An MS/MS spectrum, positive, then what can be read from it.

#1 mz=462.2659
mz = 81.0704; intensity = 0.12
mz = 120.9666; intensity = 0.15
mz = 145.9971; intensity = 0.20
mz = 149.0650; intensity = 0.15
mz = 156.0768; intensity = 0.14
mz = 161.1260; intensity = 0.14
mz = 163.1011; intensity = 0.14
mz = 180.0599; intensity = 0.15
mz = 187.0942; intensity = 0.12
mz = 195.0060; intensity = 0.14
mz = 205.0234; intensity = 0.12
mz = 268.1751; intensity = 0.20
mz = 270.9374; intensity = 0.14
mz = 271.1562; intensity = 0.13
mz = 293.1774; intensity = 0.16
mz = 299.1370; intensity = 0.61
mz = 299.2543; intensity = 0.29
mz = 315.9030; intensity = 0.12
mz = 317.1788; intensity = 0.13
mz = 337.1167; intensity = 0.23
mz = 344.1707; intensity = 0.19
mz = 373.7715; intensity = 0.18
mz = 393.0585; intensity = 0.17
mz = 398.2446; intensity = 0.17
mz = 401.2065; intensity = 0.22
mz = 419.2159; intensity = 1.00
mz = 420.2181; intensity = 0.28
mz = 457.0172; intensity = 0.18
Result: Low-mass fragments fit 81.0704 C6H9+. No formula scored well. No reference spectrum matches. It comes off at 338 s.

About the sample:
Sample origin: Homo sapiens
Mass spectrometer: impact
Study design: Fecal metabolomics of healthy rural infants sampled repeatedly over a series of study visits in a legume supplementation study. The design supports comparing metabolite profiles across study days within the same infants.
Run details: extract: ethanol-water (9:1); clinical group: healthy; time: day 6; method: C18 reverse phase, ESI positive, Maxis Impact HD; material: feces
Dataset: Malawi Legume Study
MassIVE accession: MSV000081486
